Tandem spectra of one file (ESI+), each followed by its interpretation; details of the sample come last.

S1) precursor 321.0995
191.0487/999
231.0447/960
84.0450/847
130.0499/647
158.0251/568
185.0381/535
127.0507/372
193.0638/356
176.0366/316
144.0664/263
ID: Low-mass fragments fit 144.0664 C6H10NO3+, 84.0450 C4H6NO+. Candidate ion formulas, none certain: C17H13N4O3+ 0.29. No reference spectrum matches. RT = 0.4 min

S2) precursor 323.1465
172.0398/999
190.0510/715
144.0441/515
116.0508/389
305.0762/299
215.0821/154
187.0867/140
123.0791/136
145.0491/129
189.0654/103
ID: Low-mass fragments fit 116.0508 C8H6N+. No formula scored well. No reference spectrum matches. RT = 0.7 min

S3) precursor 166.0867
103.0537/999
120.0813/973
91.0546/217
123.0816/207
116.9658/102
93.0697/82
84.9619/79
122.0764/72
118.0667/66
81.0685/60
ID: [M+H]+ of C9H11NO2; probably Phenylalanine, NC(Cc1ccccc1)C(=O)O or a near isomer. RT = 1.5 min.
Annotated peaks: 91.0546 C7H7+ (C2H5NO2 lost) | 93.0697 C7H9+ (C2H3NO2 lost) | 103.0537 C8H7+ (CH5NO2 lost) | 118.0667 C8H8N+ (CH4O2 lost) | 120.0813 C8H10N+ (CH2O2 lost)
Chance of each structure for C9H11NO2 [M+H]+: Phenylalanine, NC(Cc1ccccc1)C(=O)O, p=45% | none of these, p=55%

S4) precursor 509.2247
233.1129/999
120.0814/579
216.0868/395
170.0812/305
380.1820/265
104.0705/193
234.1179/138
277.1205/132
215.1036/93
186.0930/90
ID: Mass differences fit C5H7NO3 to 380.1820. Low-mass fragments fit 120.0814 C8H10N+, 104.0705 C4H10NO2+. No formula scored well. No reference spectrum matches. RT = 3.1 min

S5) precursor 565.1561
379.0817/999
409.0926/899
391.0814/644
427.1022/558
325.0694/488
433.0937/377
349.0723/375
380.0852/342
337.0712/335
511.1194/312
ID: Composition C26H29O14+; not identified further. RT = 3.6 min

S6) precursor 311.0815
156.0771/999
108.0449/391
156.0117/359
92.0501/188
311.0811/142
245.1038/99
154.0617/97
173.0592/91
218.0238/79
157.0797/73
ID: [M+H]+ of C12H14N4O4S, probably Sulfadimethoxine, COc1cc(NS(=O)(=O)c2ccc(N)cc2)nc(OC)n1. RT = 4.4 min.
Annotated peaks: 92.0501 C6H6N+ from *c1ccc(N)cc1 | 108.0449 C6H6NO+ | 154.0617 C6H8N3O2+ from *Nc1cc(OC)nc(OC)n1 | 156.0117 C6H6NO2S+ from *S(=O)(=O)c1ccc(N)cc1 | 156.0771 C6H10N3O2+ from *Nc1cc(OC)nc(OC)n1 | 218.0238 C6H8N3O4S+ from *S(=O)(=O)Nc1cc(OC)nc(OC)n1 | 245.1038 C12H13N4O2+ (H2O2S lost) | 311.0811 precursor
Chance of each structure for C12H14N4O4S [M+H]+: Sulfadimethoxine, COc1cc(NS(=O)(=O)c2ccc(N)cc2)nc(OC)n1, p=71% | sulphamoprine, COc1cc(OC)nc(NS(=O)(=O)c2ccc(N)cc2)n1, p=9% | Sulfadoxine, COc1ncnc(NS(=O)(=O)c2ccc(N)cc2)c1OC, p=5% | none of these, p=15%

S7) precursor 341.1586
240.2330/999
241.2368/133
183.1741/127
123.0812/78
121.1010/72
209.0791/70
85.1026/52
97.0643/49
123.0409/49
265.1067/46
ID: Best ion formula, uncertain: C15H26NaO7+. This spectrum alone may not be enough to confirm it. Much of the strong signal is not assigned to this ion. RT = 5.7 min

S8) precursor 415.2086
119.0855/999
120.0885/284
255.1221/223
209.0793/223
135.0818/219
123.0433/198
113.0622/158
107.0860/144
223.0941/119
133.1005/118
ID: Best ion formula, uncertain: C22H32NaO6+. RT = 6.3 min.
Annotated peaks: 107.0860 C8H11+ | 119.0855 C9H11+ | 135.0818 C9H11O+ | 223.0941 C10H16NaO4+
Chance of each structure for C22H32O6 [M+Na]+: CC(=O)OC1(C)C(OC(=O)C2(C)OC2C)CCC2(C)CC(=O)C(=C(C)C)CC21, p=15% | none of these, p=85%

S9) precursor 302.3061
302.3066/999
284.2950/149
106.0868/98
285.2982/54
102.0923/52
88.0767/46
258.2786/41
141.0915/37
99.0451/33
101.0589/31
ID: Best ion formula, uncertain: C18H40NO2+. RT = 6.4 min.
Annotated peaks: 88.0767 C4H10NO+ | 101.0589 C5H9O2+ | 102.0923 C5H12NO+ | 106.0868 C4H12NO2+ | 258.2786 C16H36NO+ (C2H4O lost) | 284.2950 C18H38NO+ (H2O lost) | 302.3066 precursor
Chance of each structure for C18H36O2 [M+NH4]+: stearic acid, CCCCCCCCCCCCCCCCCC(=O)O, p=28% | none of these, p=72%

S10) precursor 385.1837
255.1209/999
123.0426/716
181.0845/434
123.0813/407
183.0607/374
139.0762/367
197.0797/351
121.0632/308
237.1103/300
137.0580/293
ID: No formula scored well. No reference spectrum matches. RT = 9.4 min

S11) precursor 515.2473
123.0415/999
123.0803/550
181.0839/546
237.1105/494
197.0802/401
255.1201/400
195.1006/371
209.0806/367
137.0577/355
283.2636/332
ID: Best ion formula, uncertain: C21H35N6O9+. This spectrum alone may not be enough to confirm it. RT = 9.4 min

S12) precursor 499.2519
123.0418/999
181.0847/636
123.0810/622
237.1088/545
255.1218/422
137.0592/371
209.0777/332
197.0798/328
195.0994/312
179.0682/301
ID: Best ion formula, uncertain: C23H40NaO10+. RT = 9.6 min

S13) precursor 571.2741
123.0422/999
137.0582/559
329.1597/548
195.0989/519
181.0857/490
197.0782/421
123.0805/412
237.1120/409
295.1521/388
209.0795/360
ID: Candidate ion formulas, none certain: C26H44NaO12+ 0.14. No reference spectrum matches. RT = 9.8 min

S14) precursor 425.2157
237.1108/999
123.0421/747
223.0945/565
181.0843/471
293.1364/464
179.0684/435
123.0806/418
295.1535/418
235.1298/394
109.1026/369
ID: Likely formula C20H34O8 ([M+Na]+, ion C20H34NaO8+). RT = 9.9 min.
Annotated peaks: 109.1026 C8H13+ | 223.0945 C10H16NaO4+ | 293.1364 C14H22NaO5+

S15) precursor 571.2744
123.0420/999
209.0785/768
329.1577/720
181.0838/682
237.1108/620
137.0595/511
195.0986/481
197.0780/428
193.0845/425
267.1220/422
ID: Candidate ion formulas, none certain: C26H44NaO12+ 0.09. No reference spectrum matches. RT = 9.9 min

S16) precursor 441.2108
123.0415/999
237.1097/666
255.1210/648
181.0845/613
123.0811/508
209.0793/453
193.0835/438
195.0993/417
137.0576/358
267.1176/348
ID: No formula scored well. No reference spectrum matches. RT = 9.9 min

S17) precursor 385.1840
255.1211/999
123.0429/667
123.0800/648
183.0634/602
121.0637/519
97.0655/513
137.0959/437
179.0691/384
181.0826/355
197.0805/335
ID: No formula scored well. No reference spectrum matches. RT = 10.0 min

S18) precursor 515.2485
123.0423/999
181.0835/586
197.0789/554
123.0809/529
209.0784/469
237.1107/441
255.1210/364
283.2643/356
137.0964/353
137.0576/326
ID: Best ion formula, uncertain: C21H35N6O9+. This spectrum alone may not be enough to confirm it. RT = 10.0 min

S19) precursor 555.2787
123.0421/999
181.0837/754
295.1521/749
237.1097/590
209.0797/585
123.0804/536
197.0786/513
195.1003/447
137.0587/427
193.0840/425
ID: Candidate ion formulas, none certain: C26H44NaO11+ 0.14. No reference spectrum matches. RT = 10.0 min

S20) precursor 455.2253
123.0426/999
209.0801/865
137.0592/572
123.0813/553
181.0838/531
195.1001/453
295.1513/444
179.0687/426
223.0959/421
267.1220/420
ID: Candidate ion formulas, none certain: C21H36NaO9+ 0.13. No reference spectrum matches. RT = 10.1 min

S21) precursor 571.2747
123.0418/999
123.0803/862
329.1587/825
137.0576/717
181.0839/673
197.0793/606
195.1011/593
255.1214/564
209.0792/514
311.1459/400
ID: No formula scored well. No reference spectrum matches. RT = 10.1 min

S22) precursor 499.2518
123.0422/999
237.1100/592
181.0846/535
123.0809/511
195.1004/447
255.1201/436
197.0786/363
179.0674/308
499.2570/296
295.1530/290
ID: No formula scored well. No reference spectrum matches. RT = 10.2 min

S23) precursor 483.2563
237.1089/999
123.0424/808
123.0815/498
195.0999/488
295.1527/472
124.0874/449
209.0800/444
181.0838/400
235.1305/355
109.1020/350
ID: Low-mass fragments fit 109.1020 C8H13+. No formula scored well. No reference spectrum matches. RT = 10.2 min

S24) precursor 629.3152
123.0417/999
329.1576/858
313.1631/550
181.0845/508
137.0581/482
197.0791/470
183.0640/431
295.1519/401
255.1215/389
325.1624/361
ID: Candidate ion formulas, none certain: C29H50NaO13+ 0.11. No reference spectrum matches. RT = 10.2 min

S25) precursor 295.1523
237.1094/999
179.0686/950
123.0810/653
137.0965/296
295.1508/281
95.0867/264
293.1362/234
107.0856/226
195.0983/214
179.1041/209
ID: Best ion formula, uncertain: C16H23O5+. This spectrum alone may not be enough to confirm it. RT = 10.2 min.
Annotated peaks: 95.0867 C7H11+ | 107.0856 C8H11+

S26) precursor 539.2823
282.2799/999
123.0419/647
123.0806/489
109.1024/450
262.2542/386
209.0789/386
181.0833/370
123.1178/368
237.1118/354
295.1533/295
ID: Low-mass fragments fit 123.1178 C9H15+, 109.1024 C8H13+. No formula scored well. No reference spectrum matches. RT = 10.2 min

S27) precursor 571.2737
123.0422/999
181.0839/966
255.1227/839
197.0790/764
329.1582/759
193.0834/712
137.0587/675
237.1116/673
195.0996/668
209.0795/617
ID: Candidate ion formulas, none certain: C26H44NaO12+ 0.13. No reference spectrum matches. RT = 10.2 min

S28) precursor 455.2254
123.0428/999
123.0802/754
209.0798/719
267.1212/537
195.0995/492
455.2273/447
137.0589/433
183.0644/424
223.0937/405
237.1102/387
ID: No formula scored well. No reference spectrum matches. RT = 10.3 min

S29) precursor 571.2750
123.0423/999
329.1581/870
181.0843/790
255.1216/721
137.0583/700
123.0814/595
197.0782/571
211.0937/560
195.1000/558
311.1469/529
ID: Candidate ion formulas, none certain: C26H44NaO12+ 0.14. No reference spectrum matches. RT = 10.3 min

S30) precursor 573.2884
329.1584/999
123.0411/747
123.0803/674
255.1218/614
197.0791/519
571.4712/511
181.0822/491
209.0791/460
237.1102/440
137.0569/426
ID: No formula scored well. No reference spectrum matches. RT = 10.3 min

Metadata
Organism or sample type: Vigna unguiculata
MS platform: maXis
Strain: ADUA
Extract: methanol
Method: 2-fold diluted
Data set: legume consumption untargeted MS data
